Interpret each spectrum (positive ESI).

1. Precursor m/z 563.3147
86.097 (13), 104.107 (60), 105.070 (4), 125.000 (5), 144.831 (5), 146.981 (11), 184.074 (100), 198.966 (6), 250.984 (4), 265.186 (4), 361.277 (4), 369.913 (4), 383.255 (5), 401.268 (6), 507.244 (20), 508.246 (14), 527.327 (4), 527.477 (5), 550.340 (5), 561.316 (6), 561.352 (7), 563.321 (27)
By mass alone: 104.107 C5H14NO+, 86.097 C5H12N+. It comes off at 481 s.

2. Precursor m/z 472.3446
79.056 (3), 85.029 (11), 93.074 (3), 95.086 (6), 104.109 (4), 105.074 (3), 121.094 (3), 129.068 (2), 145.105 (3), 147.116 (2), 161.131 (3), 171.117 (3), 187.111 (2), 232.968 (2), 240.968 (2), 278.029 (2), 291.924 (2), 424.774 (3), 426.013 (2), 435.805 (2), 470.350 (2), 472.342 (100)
By mass alone: 95.086 C7H11+, 85.029 C4H5O2+. It comes off at 495 s.

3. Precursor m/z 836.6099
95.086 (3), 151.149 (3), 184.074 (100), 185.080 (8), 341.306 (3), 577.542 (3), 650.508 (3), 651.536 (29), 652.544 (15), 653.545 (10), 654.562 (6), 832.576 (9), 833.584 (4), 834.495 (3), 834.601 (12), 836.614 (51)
Tentatively the lipid PC 40:6 (C48H84NO8P, [M+H]+). What was isolated is the M+2 isotope of that ion. Estimated probability 0.65. It comes off at 671 s.

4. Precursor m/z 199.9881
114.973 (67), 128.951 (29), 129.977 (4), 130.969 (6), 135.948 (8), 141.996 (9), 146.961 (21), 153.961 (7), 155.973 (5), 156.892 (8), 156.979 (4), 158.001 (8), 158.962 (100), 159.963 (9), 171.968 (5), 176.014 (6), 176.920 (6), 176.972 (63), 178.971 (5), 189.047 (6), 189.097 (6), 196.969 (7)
Reads as inorganic or metal-containing ion. Estimated probability 0.80. It comes off at 809 s.

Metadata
Source: Mus musculus
Mass spectrometer: maXis
Study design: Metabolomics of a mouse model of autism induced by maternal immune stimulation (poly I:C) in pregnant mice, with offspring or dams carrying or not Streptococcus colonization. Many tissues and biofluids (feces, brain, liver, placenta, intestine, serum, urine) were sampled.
Material: placenta
Study: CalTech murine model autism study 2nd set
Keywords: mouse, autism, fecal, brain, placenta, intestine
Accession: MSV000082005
